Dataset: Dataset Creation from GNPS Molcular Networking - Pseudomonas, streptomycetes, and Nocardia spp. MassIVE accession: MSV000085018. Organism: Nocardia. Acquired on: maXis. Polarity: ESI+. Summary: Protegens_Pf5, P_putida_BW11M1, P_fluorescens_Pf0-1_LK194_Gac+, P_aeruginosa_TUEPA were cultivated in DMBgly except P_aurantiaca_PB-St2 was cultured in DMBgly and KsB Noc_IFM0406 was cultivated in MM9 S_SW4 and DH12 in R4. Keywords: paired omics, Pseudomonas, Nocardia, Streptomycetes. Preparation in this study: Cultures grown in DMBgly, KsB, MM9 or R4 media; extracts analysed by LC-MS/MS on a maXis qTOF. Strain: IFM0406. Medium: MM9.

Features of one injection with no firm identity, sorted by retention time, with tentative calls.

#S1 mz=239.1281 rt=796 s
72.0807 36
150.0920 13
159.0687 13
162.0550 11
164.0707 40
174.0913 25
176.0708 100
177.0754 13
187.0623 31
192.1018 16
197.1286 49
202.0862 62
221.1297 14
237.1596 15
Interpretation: Small ions: 72.0807 C4H10N+. No formula scored well. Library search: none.

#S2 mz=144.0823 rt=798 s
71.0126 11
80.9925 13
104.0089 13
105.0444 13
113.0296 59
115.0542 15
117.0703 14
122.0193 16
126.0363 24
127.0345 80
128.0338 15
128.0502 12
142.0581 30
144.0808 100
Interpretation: Ion formula probably C10H10N+. Some main peaks are unassigned, so the spectrum may be mixed.

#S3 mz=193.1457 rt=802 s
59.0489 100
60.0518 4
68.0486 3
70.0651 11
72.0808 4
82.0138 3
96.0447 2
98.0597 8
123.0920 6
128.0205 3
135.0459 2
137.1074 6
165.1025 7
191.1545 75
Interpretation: Small ions: 137.1074 C8H13N2+, 123.0920 C7H11N2+, 70.0651 C4H8N+. No formula scored well. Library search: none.

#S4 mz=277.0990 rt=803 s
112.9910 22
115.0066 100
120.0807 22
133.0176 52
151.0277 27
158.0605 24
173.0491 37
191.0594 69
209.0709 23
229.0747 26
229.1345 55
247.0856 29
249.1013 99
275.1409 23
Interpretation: Likely calcium adduct ion: CaC10H21O6+.

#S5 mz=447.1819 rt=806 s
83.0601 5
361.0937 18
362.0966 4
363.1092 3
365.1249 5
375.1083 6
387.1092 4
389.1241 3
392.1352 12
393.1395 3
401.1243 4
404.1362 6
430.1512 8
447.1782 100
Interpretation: Losses from the precursor: NH3 to 430.1512. Small ions: 83.0601 C4H7N2+. Candidate ion formulas, none certain: C22H27N2O8+ 0.09. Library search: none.

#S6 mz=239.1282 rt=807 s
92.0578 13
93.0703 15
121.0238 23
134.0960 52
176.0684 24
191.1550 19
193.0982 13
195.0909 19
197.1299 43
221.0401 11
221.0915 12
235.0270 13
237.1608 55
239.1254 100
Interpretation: Small ions: 134.0960 C9H12N+, 93.0703 C7H9+. No formula scored well. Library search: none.

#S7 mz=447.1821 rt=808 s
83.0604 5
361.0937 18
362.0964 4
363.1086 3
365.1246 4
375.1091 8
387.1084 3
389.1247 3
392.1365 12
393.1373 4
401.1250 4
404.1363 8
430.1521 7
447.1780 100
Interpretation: Losses from the precursor: NH3 to 430.1521. Small ions: 83.0604 C4H7N2+. Candidate ion formulas, none certain: C22H27N2O8+ 0.41; C26H24N4NaO2+ 0.12. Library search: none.

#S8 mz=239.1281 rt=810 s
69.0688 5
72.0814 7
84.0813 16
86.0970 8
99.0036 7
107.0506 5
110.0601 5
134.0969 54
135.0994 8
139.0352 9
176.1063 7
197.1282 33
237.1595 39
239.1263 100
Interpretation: Small ions: 134.0969 C9H12N+, 86.0970 C5H12N+, 84.0813 C5H10N+, 72.0814 C4H10N+, 69.0688 C5H9+. No formula scored well. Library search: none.

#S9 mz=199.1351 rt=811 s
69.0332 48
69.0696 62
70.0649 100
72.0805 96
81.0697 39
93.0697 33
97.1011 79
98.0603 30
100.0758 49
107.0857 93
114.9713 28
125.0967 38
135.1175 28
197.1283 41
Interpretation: Losses from the precursor: CH2O2 + H2O to 135.1175. Small ions: 135.1175 C10H15+, 125.0967 C8H13O+. No formula scored well. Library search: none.

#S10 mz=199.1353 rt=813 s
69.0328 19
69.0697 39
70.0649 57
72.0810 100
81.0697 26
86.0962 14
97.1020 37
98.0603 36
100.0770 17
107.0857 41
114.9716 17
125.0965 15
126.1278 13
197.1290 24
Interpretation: Small ions: 97.1020 C7H13+. No formula scored well. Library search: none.

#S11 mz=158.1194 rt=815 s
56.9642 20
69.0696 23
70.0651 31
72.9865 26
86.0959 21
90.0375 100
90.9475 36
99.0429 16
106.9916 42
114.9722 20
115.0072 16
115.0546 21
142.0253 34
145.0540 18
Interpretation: Ion formula probably C8H16NO2+. Some main peaks are unassigned, so the spectrum may be mixed.

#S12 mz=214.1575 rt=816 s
67.0541 14 C5H7+
71.0492 18 C4H7O+
81.0695 10 C6H9+
91.0546 14 C7H7+
93.0698 16 C7H9+
95.0857 45 C7H11+
107.0857 20 C8H11+
109.1016 31 C8H13+
119.0858 23 C9H11+
137.0963 35 C9H13O+
154.1227 10 C9H16NO+
172.1333 14 C9H18NO2+
179.1184 19 C10H15N2O+
214.1554 100 C10H20N3O2+ (precursor)
Interpretation: Ion formula probably C10H20N3O2+. This spectrum alone may not be enough to confirm it.

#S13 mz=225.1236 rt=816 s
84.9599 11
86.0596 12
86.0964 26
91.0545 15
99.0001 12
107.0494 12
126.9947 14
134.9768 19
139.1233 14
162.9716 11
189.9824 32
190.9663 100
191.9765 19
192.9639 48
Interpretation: Small ions: 139.1233 C8H15N2+, 91.0545 C7H7+, 86.0964 C5H12N+, 86.0596 C4H8NO+. No formula scored well. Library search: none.

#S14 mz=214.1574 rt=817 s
60.0551 7
67.0538 13 C5H7+
71.0490 13 C4H7O+
91.0539 7 C7H7+
93.0703 15 C7H9+
95.0857 47 C7H11+
109.1013 19 C8H13+
119.0853 22 C9H11+
136.1122 6 C9H14N+
137.0962 45 C9H13O+
154.1230 8 C9H16NO+
172.1332 15 C9H18NO2+
179.1181 24 C10H15N2O+
214.1553 100 C10H20N3O2+ (precursor)
Interpretation: Ion formula probably C10H20N3O2+. This spectrum alone may not be enough to confirm it.

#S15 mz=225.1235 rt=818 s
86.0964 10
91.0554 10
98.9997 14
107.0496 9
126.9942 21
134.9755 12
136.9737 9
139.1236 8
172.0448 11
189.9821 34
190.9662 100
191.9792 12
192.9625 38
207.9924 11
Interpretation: Small ions: 139.1236 C8H15N2+, 91.0554 C7H7+, 86.0964 C5H12N+. No formula scored well. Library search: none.

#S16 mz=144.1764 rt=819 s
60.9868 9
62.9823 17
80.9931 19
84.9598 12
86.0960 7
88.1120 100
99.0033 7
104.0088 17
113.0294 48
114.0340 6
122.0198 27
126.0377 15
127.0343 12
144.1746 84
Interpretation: Ion formula probably C9H22N+.

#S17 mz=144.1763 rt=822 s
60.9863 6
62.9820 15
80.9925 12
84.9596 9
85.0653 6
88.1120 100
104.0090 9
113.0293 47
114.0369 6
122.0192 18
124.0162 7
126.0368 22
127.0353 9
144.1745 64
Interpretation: Ion formula probably C9H22N+.

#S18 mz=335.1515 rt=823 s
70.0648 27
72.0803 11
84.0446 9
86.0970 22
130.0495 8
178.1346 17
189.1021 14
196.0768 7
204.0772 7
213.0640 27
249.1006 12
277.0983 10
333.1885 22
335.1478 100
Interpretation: Small ions: 130.0495 C5H8NO3+, 86.0970 C5H12N+, 84.0446 C4H6NO+, 72.0803 C4H10N+, 70.0648 C4H8N+. No formula scored well. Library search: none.

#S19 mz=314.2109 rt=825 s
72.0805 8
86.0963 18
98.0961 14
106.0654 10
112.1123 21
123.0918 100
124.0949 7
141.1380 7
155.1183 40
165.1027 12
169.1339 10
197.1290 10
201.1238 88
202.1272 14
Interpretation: Small ions: 141.1380 C8H17N2+, 123.0918 C7H11N2+, 112.1123 C7H14N+, 106.0654 C7H8N+, 98.0961 C6H12N+, 86.0963 C5H12N+, 72.0805 C4H10N+. Candidate ion formulas, none certain: C15H28N3O4+ 0.22. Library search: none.

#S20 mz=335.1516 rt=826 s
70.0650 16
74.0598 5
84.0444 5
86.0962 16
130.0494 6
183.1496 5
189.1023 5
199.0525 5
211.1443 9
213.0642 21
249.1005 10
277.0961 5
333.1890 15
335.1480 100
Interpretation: Small ions: 130.0494 C5H8NO3+, 86.0962 C5H12N+, 84.0444 C4H6NO+, 74.0598 C3H8NO+, 70.0650 C4H8N+. No formula scored well. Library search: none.

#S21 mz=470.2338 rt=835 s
83.0603 5 C4H7N2+
86.0963 5 C5H12N+
162.0914 9 C10H12NO+
191.0701 7 C11H11O3+
208.0968 12 C11H14NO3+
261.1597 15 C15H21N2O2+
263.1400 10 C14H19N2O3+
289.1550 100 C16H21N2O3+
290.1578 17
406.1619 4
407.1977 16 C24H27N2O4+
408.1992 6
424.2233 86 C24H30N3O4+
425.2267 20
Interpretation: Likely formula C25H31N3O6 ([M+H]+, ion C25H32N3O6+).

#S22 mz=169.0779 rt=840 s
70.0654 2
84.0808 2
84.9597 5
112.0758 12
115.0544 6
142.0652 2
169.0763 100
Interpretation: Losses from the precursor: HCN to 142.0652. Small ions: 142.0652 C10H8N+, 115.0544 C9H7+, 84.0808 C5H10N+, 70.0654 C4H8N+. No formula scored well. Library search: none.

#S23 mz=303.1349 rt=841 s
70.0649 7 C4H8N+
86.0971 4 C5H12N+
130.0649 4 C9H8N+
155.0799 4 C5H12N2NaO2+
159.0939 4
160.0968 6 C7H14NO3+
249.1727 4
258.1106 17 C13H17NNaO3+
259.1432 4 C13H20N2NaO2+
271.1072 3 C13H16N2NaO3+
285.1249 3
301.1159 5
301.1629 5
303.1319 100 C14H20N2NaO4+ (precursor)
Interpretation: Ion formula probably C14H20N2NaO4+. Another ion of the same compound would help confirm this.

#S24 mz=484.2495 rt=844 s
162.0914 15 C10H12NO+
191.0712 8 C11H11O3+
208.0969 12 C11H14NO3+
222.0759 8 C11H12NO4+
275.1752 7 C16H23N2O2+
277.1550 8 C15H21N2O3+
303.1708 100 C17H23N2O3+
304.1735 21
365.1500 8 C21H21N2O4+
421.2120 10 C25H29N2O4+
438.2391 80 C25H32N3O4+
439.2420 24
440.2466 5
484.2437 7 C26H34N3O6+ (precursor)
Interpretation: Likely formula C26H33N3O6 ([M+H]+, ion C26H34N3O6+).

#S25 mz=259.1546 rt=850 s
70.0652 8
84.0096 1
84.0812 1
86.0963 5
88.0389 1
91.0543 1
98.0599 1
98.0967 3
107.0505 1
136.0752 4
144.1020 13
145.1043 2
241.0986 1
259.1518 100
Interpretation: Small ions: 98.0967 C6H12N+, 86.0963 C5H12N+, 84.0812 C5H10N+, 70.0652 C4H8N+. No formula scored well. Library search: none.

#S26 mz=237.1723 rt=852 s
59.0492 100 C3H7O+
72.0810 16
79.0542 9 C6H7+
99.9869 7
102.0203 8
103.0762 7 C5H11O2+
106.0652 15
175.0851 9
176.0695 14
185.0975 14
189.1029 8
201.1369 9
210.1024 7
221.1650 10
Interpretation: Ion formula probably C11H25O5+. This spectrum alone may not be enough to confirm it.

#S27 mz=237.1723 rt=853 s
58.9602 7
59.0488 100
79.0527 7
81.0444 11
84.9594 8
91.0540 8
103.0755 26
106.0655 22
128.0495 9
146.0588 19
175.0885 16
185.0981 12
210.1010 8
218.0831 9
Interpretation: Small ions: 106.0655 C7H8N+, 81.0444 C4H5N2+, 59.0488 C3H7O+. No formula scored well. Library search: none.

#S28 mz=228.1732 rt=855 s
70.0651 7 C4H8N+
72.0806 100 C4H10N+
86.0964 51 C5H12N+
95.0857 5 C7H11+
125.0705 6 C6H9N2O+
130.0650 4
137.0961 5 C9H13O+
158.0967 21
168.0809 6
172.1334 5 C9H18NO2+
181.0971 54
182.1008 6
188.0710 4
228.1708 15 C11H22N3O2+ (precursor)
Interpretation: Ion formula probably C11H22N3O2+. This spectrum alone may not be enough to confirm it.

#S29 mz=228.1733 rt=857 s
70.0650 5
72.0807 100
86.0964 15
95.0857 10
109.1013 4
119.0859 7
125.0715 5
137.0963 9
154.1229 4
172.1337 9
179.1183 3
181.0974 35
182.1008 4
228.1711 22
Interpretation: Small ions: 119.0859 C9H11+, 95.0857 C7H11+, 86.0964 C5H12N+, 72.0807 C4H10N+, 70.0650 C4H8N+. Candidate ion formulas, none certain: C11H22N3O2+ 0.15. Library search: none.
